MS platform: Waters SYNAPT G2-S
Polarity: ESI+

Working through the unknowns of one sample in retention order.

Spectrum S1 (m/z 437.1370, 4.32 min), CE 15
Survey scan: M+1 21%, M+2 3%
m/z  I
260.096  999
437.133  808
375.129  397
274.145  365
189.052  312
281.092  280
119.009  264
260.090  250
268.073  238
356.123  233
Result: Formula candidates: C20H25N2O7S+ (score 0.17, explains 87%). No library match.

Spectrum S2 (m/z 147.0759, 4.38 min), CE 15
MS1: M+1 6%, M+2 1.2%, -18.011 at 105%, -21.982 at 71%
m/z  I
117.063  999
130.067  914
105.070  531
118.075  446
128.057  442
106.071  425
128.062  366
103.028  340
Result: Ion formula probably C5H11N2O3+. This scan alone may not settle the call. Some main peaks are unassigned, so the spectrum may be mixed.

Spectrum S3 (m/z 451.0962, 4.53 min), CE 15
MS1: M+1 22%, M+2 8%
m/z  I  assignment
275.057  999  C14H11O6+
229.053  153
276.060  133
275.121  111
175.042  104
257.046  91
276.065  89
231.066  84  C13H11O4+
317.069  54
317.062  42  C11H18KO8+
Result: Ion C19H24KO10+, likely [M+K]+ of C19H24O10; structure open. Another ion of the same compound would help confirm this. Confidence 0.75.

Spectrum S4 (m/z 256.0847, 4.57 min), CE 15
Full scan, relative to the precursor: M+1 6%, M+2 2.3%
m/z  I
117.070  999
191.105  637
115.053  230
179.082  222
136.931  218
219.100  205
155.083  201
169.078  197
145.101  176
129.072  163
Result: Low-mass fragments fit 117.070 C9H9+. No formula scored well. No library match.

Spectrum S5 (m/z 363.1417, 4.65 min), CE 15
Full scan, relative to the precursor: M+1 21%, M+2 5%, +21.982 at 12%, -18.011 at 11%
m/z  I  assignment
159.116  999  C12H15+
117.070  436  C9H9+
131.084  253
118.072  142
160.116  63
163.992  63
159.148  57
317.065  50
142.072  48
159.010  47
Result: Ion formula probably C19H23O7+. This scan alone may not settle the call. Confidence 0.81.

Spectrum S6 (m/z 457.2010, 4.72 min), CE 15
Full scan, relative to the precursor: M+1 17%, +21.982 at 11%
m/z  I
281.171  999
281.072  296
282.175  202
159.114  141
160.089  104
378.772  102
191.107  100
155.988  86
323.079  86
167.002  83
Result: Neutral losses: C6H8O6 to 281.171. No formula scored well. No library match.

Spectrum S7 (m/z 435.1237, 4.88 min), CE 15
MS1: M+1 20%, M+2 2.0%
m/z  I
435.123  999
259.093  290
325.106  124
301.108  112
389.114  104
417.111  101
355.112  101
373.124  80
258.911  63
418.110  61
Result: Neutral losses: C6H8O6 to 259.093. Formula candidates: C20H23N2O7S+ (score 0.18, explains 67%). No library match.

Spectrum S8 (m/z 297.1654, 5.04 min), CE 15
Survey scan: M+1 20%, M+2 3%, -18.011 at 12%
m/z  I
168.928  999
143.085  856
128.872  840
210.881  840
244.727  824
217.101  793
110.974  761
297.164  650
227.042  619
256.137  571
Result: No formula scored well. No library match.

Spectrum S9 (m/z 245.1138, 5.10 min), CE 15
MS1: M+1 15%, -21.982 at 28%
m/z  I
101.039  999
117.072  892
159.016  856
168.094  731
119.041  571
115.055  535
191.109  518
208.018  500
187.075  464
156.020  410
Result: Ion formula probably C13H18NaO3+. Another ion of the same compound would help confirm this. Some main peaks are unassigned, so the spectrum may be mixed.

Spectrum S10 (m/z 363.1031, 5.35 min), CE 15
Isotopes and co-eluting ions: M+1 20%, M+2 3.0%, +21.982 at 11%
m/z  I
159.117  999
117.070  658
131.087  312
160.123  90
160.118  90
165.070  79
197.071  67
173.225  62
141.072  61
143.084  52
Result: Low-mass fragments fit 159.117 C12H15+, 131.087 C10H11+, 117.070 C9H9+. No formula scored well. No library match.

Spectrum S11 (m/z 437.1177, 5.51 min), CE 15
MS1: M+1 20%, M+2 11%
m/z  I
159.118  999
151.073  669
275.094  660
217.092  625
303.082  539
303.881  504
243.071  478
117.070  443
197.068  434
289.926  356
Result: Low-mass fragments fit 159.118 C12H15+, 117.070 C9H9+. No formula scored well. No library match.

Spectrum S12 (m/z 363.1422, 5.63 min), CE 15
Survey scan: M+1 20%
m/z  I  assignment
159.117  999  C12H15+
117.070  589  C9H9+
160.120  131
131.085  102  C10H11+
115.054  82  C9H7+
118.073  70
129.070  42  C10H9+
157.098  33
143.085  28
116.060  27
Result: Ion formula C19H23O7+; adduct and structure open. This scan alone may not settle the call. Confidence 0.96.

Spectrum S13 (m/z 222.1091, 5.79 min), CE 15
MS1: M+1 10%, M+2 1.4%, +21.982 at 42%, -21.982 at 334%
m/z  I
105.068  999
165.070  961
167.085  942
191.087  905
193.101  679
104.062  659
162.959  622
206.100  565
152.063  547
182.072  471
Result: Ion formula probably C10H17NNaO3+. Another ion of the same compound would help confirm this. Some main peaks are unassigned, so the spectrum may be mixed.

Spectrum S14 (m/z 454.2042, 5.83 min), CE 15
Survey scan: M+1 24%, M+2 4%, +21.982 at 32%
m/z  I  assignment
278.174  999  C16H24NO3+
279.177  195
193.084  44  C11H13O3+
168.138  43  C10H18NO+
131.049  38
149.059  32
260.165  27
280.180  23
147.080  22
Result: Ion C22H32NO9+, likely [M+H]+ of C22H31NO9; structure open. This scan alone may not settle the call. Confidence 0.91.
Ranked candidates for C22H31NO9 [M+H]+: O=C(O)C1OC(Oc2cc(CCCCC(=O)N3CCCCC3)ccc2O)C(O)C(O)C1O (in silico), p=0.09 | O=C(O)C1OC(Oc2ccc(CCCCC(=O)N3CCCCC3)cc2O)C(O)C(O)C1O (in silico), p=0.07 | other, p=0.84

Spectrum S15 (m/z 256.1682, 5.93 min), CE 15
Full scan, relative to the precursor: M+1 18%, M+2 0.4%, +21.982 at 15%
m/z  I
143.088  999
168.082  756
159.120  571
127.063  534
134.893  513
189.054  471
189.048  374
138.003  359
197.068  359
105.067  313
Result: Ion formula probably C17H22NO+. This scan alone may not settle the call. Some main peaks are unassigned, so the spectrum may be mixed.
